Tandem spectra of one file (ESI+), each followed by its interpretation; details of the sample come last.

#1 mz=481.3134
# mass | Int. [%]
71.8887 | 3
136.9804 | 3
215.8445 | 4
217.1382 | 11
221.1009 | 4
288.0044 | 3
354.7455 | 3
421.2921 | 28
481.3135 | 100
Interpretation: Composition C25H46NaO7+; not identified further. This ion alone may not settle the call. Retention time: 25.8 min.

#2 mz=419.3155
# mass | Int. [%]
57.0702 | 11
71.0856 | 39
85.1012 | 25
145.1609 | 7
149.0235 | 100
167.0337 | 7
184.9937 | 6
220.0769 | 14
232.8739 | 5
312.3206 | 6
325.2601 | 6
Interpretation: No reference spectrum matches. Tentative formulas, best first: C26H43O4+ (63% of fragment height). Top candidate: [M+H]+ of C26H42O4. Assuming C26H43O4+: fragment formulas: 167.0337 C8H7O4+, 149.0235 C8H5O3+, 85.1012 C6H13+, 71.0856 C5H11+, 57.0702 C4H9+. Retention time: 25.9 min.

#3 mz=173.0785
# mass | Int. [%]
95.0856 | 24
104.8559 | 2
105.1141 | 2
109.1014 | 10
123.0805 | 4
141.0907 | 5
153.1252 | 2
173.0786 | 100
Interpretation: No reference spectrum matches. No confident formula. Retention time: 25.9 min.

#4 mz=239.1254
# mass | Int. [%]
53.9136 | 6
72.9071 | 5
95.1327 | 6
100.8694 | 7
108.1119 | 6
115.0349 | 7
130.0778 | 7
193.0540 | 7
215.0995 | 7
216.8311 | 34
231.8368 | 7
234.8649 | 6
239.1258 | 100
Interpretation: Best ion formula, uncertain: C11H20NaO4+. This ion alone may not settle the call. Retention time: 26.0 min.

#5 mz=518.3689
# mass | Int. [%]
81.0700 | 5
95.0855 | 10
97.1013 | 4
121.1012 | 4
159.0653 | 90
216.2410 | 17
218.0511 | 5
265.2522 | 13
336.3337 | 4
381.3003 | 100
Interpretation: Tentatively 2,3-diacetyloxypropyl 9-acetyloxyoctadecanoate, CCCCCCCCCC(CCCCCCCC(=O)OCC(COC(C)=O)OC(C)=O)OC(C)=O or a related isomer (C27H48O8, [M+NH4]+). Confidence 0.52. Retention time: 26.0 min.
Annotated peaks: 381.3003 C23H41O4+; 265.2522 C18H33O+; 159.0653 C7H11O4+; 121.1012 C9H13+; 97.1013 C7H13+; 95.0855 C7H11+; 81.0700 C6H9+
Structure candidates for C27H48O8 [M+NH4]+, most likely first: 30% 2,3-diacetyloxypropyl 12-acetyloxyoctadecanoate, CCCCCCC(CCCCCCCCCCC(=O)OCC(COC(C)=O)OC(C)=O)OC(C)=O; 7% 1,3-diacetyloxypropan-2-yl 12-acetyloxyoctadecanoate, CCCCCCC(CCCCCCCCCCC(=O)OC(COC(C)=O)COC(C)=O)OC(C)=O; 6% CCCCCCCC(CCCCCCCCCC(=O)OCC(COC(C)=O)OC(C)=O)OC(C)=O; 4% 2,3-diacetyloxypropyl 9-acetyloxyoctadecanoate, CCCCCCCCCC(CCCCCCCC(=O)OCC(COC(C)=O)OC(C)=O)OC(C)=O; 3% 1,3-diacetyloxypropan-2-yl 10-acetyloxyoctadecanoate, CCCCCCCCC(CCCCCCCCC(=O)OC(COC(C)=O)COC(C)=O)OC(C)=O; 50% something else

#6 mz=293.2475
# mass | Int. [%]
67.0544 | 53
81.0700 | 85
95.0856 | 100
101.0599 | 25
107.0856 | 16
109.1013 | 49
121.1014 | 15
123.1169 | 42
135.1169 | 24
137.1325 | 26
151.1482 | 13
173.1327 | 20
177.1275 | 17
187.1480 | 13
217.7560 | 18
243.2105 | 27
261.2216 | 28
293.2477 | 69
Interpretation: Tentatively the lipid FA 18:3 methyl ester (C19H32O2, [M+H]+). Confidence 0.82. Retention time: 26.0 min.
Annotated peaks: 293.2477 C19H33O2+ (precursor); 261.2216 C18H29O+ (loss of CH4O); 243.2105 C18H27+ (loss of CH6O2); 177.1275 C12H17O+; 151.1482 C11H19+; 137.1325 C10H17+; 135.1169 C10H15+; 123.1169 C9H15+; 121.1014 C9H13+; 109.1013 C8H13+; 107.0856 C8H11+; 101.0599 C5H9O2+; 95.0856 C7H11+; 81.0700 C6H9+; 67.0544 C5H7+

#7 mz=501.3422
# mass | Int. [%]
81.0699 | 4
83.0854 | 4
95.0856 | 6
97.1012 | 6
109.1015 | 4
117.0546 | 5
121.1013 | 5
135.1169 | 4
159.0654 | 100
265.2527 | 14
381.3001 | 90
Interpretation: Likely formula C27H48O8 ([M+H]+, ion C27H49O8+). Confidence 0.98. Retention time: 26.0 min.
Annotated peaks: 381.3001 C23H41O4+; 265.2527 C18H33O+; 159.0654 C7H11O4+; 135.1169 C10H15+; 121.1013 C9H13+; 117.0546 C5H9O3+; 109.1015 C8H13+; 97.1012 C7H13+; 95.0856 C7H11+; 83.0854 C6H11+; 81.0699 C6H9+
Structure candidates for C27H48O8 [M+H]+, most likely first: 30% 2,3-diacetyloxypropyl 12-acetyloxyoctadecanoate, CCCCCCC(CCCCCCCCCCC(=O)OCC(COC(C)=O)OC(C)=O)OC(C)=O; 8% CCCCCCCC(CCCCCCCCCC(=O)OCC(COC(C)=O)OC(C)=O)OC(C)=O; 5% 1,3-diacetyloxypropan-2-yl 12-acetyloxyoctadecanoate, CCCCCCC(CCCCCCCCCCC(=O)OC(COC(C)=O)COC(C)=O)OC(C)=O; 57% something else

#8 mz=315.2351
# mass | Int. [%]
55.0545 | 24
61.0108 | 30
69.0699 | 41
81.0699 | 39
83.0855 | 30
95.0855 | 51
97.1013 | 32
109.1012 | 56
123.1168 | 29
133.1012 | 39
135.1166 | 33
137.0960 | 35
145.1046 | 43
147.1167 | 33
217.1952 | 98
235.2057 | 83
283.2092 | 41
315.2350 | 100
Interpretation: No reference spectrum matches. Tentative formulas, best first: C18H35O2S+ (100% of fragment height). Assuming C18H35O2S+: assigned ions: 283.2092 C17H31OS+, 235.2057 C16H27O+, 217.1952 C16H25+, 147.1167 C11H15+, 145.1046 C8H17S+, 137.0960 C9H13O+, 135.1166 C10H15+, 133.1012 C10H13+, 123.1168 C9H15+, 109.1012 C8H13+, 97.1013 C7H13+, 95.0855 C7H11+, 83.0855 C6H11+, 81.0699 C6H9+, 69.0699 C5H9+, 61.0108 C2H5S+, 55.0545 C4H7+. Mass differences fit CH4O to 283.2092. Retention time: 26.1 min.

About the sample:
Source given for the study: environmental samples
Preparation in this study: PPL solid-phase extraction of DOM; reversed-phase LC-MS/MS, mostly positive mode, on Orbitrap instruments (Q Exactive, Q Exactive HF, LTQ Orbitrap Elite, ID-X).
Run details: material: algae extract 45% in marine DOM; method: laboratory 24; extract: PPL solid-phase extraction
Title: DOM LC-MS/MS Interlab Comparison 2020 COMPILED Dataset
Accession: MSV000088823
